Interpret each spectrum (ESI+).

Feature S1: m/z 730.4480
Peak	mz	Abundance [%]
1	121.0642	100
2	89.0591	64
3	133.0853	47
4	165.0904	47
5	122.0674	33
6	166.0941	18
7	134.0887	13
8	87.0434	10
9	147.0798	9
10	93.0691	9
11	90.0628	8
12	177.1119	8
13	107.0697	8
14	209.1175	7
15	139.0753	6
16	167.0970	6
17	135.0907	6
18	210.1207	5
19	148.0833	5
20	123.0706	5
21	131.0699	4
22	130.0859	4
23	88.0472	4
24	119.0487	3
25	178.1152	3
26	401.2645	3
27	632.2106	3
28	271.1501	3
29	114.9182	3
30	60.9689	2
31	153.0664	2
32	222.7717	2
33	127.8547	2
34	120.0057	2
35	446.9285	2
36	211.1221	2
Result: Tentatively OCCOCCOCCOCCOCCOCCOCCOCCOCCOCCOCCOCCOCCOCCOc1ccccc1 (C34H62O15, [M+NH4]+). The selected precursor is its M+2 isotope peak. Elutes at 6.7 min.

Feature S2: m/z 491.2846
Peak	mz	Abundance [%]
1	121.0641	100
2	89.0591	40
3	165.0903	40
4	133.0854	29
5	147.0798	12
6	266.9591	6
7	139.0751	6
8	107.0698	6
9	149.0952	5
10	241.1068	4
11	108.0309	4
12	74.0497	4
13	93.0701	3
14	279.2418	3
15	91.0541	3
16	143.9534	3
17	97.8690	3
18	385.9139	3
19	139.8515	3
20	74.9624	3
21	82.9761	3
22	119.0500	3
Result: Likely OCCOCCOCCOCCOCCOCCOCCOCCOCCOc1ccccc1 (C24H42O10, [M+H]+). Elutes at 6.4 min.
Peak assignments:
89.0591: C4H9O2+ from *CCOCCO
107.0698: C4H11O3+ from *OCCOCCO
121.0641: C8H9O+ from *CCOc1ccccc1
139.0751: C8H11O2+ from *OCCOc1ccccc1
147.0798: C10H11O+
149.0952: C10H13O+
165.0903: C10H13O2+ from *CCOCCOc1ccccc1
Chance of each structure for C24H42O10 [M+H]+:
OCCOCCOCCOCCOCCOCCOCCOCCOCCOc1ccccc1: 0.71
none of these: 0.29

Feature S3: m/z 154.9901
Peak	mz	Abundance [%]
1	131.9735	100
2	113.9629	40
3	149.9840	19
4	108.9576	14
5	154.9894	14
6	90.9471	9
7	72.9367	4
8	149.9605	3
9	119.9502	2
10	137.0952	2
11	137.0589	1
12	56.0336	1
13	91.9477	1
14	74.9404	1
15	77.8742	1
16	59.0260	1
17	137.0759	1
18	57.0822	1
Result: Reads as inorganic or metal-containing ion. Elutes at 7.0 min.

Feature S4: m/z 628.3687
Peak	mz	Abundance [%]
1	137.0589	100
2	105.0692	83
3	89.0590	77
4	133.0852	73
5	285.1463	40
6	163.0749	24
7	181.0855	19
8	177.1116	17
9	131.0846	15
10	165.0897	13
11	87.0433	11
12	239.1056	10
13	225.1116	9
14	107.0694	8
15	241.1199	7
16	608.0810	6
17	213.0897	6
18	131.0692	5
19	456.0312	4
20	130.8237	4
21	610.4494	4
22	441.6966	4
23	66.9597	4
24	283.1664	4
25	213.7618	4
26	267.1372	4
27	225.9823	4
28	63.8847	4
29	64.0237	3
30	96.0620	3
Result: Tentative formulas, best first: C32H54NO11+ (90% of fragment height). If right, neutral C32H50O11, [M+NH4]+. Assuming C32H54NO11+: fragment formulas: 285.1463 C18H21O3+, 239.1056 C16H15O2+, 225.1116 C12H17O4+, 213.0897 C14H13O2+, 181.0855 C10H13O3+, 177.1116 C8H17O4+, 165.0897 C10H13O2+, 163.0749 C10H11O2+, 137.0589 C8H9O2+, 131.0846 C10H11+, 131.0692 C6H11O3+, 107.0694 C4H11O3+, 105.0692 C8H9+, 89.0590 C4H9O2+, 87.0433 C4H7O2+. Elutes at 7.4 min.

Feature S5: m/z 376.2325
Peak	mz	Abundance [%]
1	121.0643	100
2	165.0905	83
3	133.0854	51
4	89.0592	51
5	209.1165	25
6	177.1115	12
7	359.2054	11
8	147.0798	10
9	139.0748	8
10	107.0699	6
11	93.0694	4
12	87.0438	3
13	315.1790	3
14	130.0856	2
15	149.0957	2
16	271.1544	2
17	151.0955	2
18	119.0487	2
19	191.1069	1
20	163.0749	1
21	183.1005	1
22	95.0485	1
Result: Likely OCCOCCOCCOCCOCCOCCOc1ccccc1 (C18H30O7, [M+NH4]+). Elutes at 6.0 min.
Peak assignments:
89.0592: C4H9O2+ from *CCOCCO
107.0699: C4H11O3+ from *OCCOCCO
121.0643: C8H9O+ from *CCOc1ccccc1
139.0748: C8H11O2+ from *OCCOc1ccccc1
147.0798: C10H11O+
165.0905: C10H13O2+ from *CCOCCOc1ccccc1
177.1115: C8H17O4+ from *CCOCCOCCOCCO
359.2054: C18H31O7+ (NH3 lost)
Chance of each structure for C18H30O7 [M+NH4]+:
OCCOCCOCCOCCOCCOCCOc1ccccc1: 0.77
none of these: 0.23

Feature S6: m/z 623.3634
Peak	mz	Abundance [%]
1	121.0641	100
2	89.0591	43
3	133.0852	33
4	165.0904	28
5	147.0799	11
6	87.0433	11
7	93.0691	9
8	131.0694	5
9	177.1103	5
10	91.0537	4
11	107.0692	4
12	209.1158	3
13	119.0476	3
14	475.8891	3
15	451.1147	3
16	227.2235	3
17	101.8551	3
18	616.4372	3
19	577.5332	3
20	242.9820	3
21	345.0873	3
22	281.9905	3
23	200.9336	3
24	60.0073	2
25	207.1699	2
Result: Likely OCCOCCOCCOCCOCCOCCOCCOCCOCCOCCOCCOCCOc1ccccc1 (C30H54O13, [M+H]+). Elutes at 6.6 min.
Peak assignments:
87.0433: C4H7O2+
89.0591: C4H9O2+ from *CCOCCO
91.0537: C7H7+
93.0691: C7H9+
121.0641: C8H9O+ from *CCOc1ccccc1
131.0694: C6H11O3+
147.0799: C10H11O+
165.0904: C10H13O2+ from *CCOCCOc1ccccc1
177.1103: C8H17O4+ from *CCOCCOCCOCCO
Chance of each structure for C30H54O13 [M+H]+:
OCCOCCOCCOCCOCCOCCOCCOCCOCCOCCOCCOCCOc1ccccc1: 0.71
none of these: 0.29

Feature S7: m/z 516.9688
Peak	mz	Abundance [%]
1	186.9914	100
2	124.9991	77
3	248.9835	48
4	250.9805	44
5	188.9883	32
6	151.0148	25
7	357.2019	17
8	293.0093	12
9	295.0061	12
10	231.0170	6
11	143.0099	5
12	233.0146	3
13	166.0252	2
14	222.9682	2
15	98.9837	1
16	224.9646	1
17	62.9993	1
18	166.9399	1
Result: Tentative formulas, best first: C19H12NaO12P2+ (92% of fragment height). Elutes at 7.4 min.

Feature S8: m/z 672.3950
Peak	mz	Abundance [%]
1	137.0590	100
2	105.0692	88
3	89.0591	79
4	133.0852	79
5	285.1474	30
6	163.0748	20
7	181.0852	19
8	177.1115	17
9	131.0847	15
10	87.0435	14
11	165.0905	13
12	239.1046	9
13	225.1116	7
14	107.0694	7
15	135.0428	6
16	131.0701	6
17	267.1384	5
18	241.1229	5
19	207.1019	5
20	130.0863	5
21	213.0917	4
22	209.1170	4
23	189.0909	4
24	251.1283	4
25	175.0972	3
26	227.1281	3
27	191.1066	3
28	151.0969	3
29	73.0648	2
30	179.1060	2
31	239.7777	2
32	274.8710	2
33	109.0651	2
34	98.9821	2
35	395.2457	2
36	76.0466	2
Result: Tentative formulas, best first: C34H58NO12+ (90% of fragment height). If right, neutral C34H54O12, [M+NH4]+. Assuming C34H58NO12+: fragments: 285.1474 C18H21O3+, 239.1046 C16H15O2+, 225.1116 C12H17O4+, 209.1170 C12H17O3+, 189.0909 C12H13O2+, 181.0852 C10H13O3+, 177.1115 C8H17O4+, 165.0905 C10H13O2+, 163.0748 C10H11O2+, 137.0590 C8H9O2+, 135.0428 C8H7O2+, 131.0847 C10H11+, 131.0701 C6H11O3+, 107.0694 C4H11O3+, 105.0692 C8H9+, 89.0591 C4H9O2+, 87.0435 C4H7O2+. Elutes at 7.4 min.

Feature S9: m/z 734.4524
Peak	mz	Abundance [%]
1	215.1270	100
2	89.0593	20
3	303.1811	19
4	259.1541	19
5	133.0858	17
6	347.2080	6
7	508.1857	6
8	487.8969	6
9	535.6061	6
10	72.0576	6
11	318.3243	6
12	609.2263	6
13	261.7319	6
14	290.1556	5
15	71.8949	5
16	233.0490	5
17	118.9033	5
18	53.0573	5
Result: C33H68NO16+; most likely C33H64O16 as [M+NH4]+. No structure assigned. Elutes at 6.3 min.
Peak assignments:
89.0593: C4H9O2+
215.1270: C11H19O4+
233.0490: C5H13O10+
303.1811: C18H25NO3+•
508.1857: C17H34NO16+

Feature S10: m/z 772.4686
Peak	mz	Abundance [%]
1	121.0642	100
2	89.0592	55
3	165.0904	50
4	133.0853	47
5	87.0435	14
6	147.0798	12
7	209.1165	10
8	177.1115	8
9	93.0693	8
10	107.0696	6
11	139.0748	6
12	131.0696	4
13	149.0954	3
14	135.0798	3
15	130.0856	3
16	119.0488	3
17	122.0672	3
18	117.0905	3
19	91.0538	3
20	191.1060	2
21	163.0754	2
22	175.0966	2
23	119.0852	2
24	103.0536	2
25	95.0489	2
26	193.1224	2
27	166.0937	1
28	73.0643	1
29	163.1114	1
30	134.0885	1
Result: Likely OCCOCCOCCOCCOCCOCCOCCOCCOCCOCCOCCOCCOCCOCCOCCOc1ccccc1 (C36H66O16, [M+NH4]+). Likely class: Phenol ethers. Elutes at 6.8 min.
Peak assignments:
87.0435: C4H7O2+
89.0592: C4H9O2+ from *CCOCCO
93.0693: C7H9+
107.0696: C4H11O3+ from *OCCOCCO
121.0642: C8H9O+ from *CCOc1ccccc1
139.0748: C8H11O2+ from *OCCOc1ccccc1
147.0798: C10H11O+
165.0904: C10H13O2+ from *CCOCCOc1ccccc1
177.1115: C8H17O4+ from *CCOCCOCCOCCO
209.1165: C12H17O3+ from *CCOCCOCCOc1ccccc1
Chance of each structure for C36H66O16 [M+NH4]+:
OCCOCCOCCOCCOCCOCCOCCOCCOCCOCCOCCOCCOCCOCCOCCOc1ccccc1: 0.72
none of these: 0.28

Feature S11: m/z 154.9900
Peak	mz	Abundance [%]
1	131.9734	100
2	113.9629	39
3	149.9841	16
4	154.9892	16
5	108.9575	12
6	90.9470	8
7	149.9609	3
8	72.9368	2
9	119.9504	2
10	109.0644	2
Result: Reads as inorganic or metal-containing ion. Elutes at 6.2 min.

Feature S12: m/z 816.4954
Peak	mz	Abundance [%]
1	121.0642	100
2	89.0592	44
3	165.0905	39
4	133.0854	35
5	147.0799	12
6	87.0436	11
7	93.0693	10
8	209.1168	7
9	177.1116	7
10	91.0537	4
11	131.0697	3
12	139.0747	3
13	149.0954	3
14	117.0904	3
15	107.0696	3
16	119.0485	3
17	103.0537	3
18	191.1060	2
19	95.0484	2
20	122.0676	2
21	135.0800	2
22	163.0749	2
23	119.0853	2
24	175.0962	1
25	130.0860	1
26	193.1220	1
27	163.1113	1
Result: C38H74NO17+; most likely C38H70O17 as [M+NH4]+. No structure assigned. Elutes at 6.8 min.
Peak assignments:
87.0436: C4H7O2+
89.0592: C4H9O2+
91.0537: C7H7+
93.0693: C7H9+
121.0642: C8H9O+
147.0799: C10H11O+
165.0905: C10H13O2+
177.1116: C8H17O4+
209.1168: C12H17O3+
Chance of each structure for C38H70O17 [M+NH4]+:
OCCOCCOCCOCCOCCOCCOCCOCCOCCOCCOCCOCCOCCOCCOCCOCCOc1ccccc1 (in silico): 0.21
none of these: 0.79

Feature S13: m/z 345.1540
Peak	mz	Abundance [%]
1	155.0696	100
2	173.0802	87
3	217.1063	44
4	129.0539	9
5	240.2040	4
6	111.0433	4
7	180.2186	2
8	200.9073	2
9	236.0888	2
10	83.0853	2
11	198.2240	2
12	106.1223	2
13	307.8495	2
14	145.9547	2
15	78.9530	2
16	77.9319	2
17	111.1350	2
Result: Best ion formula, uncertain: C16H25O8+. Elutes at 6.8 min.
Peak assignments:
129.0539: C6H9O3+
155.0696: C8H11O3+ (C8H14O5 lost)
173.0802: C8H13O4+ (C8H12O4 lost)
217.1063: C10H17O5+ (C6H8O3 lost)

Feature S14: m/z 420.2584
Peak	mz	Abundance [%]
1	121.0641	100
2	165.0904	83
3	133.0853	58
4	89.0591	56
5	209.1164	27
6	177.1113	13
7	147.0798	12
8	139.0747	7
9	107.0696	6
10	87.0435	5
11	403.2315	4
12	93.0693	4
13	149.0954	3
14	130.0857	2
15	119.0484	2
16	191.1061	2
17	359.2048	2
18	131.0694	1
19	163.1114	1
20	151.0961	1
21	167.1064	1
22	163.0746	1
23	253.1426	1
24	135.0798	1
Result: Likely OCCOCCOCCOCCOCCOCCOCCOc1ccccc1 (C20H34O8, [M+NH4]+). Likely class: Phenol ethers. Elutes at 6.2 min.
Peak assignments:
87.0435: C4H7O2+
89.0591: C4H9O2+ from *CCOCCO
93.0693: C7H9+
107.0696: C4H11O3+ from *OCCOCCO
121.0641: C8H9O+ from *CCOc1ccccc1
139.0747: C8H11O2+ from *OCCOc1ccccc1
147.0798: C10H11O+
165.0904: C10H13O2+ from *CCOCCOc1ccccc1
177.1113: C8H17O4+ from *CCOCCOCCOCCO
209.1164: C12H17O3+ from *CCOCCOCCOc1ccccc1
403.2315: C20H35O8+ (NH3 lost)
Chance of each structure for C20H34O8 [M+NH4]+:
OCCOCCOCCOCCOCCOCCOCCOc1ccccc1: 0.78
none of these: 0.22

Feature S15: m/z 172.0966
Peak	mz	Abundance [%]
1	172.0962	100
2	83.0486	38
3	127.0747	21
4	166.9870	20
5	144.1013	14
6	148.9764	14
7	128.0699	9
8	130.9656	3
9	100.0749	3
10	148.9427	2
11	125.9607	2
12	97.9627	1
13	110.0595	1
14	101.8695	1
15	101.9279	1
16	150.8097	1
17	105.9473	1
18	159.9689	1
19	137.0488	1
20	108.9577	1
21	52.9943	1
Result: Best ion formula, uncertain: C8H14NO3+. Elutes at 7.2 min.
Peak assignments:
83.0486: C5H7O+ (C3H7NO2 lost)
100.0749: C5H10NO+ (C3H4O2 lost)
127.0747: C7H11O2+ (CH3NO lost)
128.0699: C6H10NO2+ (C2H4O lost)
144.1013: C7H14NO2+ (CO lost)
172.0962: C8H14NO3+ (precursor)
Chance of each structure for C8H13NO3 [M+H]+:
1,4-dioxa-8-azaspiro[4.5]decane-8-carbaldehyde, O=CN1CCC2(CC1)OCCO2: 0.30
none of these: 0.70

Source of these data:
Acquired on: LTQ Orbitrap Elite
Run type: blank
Method: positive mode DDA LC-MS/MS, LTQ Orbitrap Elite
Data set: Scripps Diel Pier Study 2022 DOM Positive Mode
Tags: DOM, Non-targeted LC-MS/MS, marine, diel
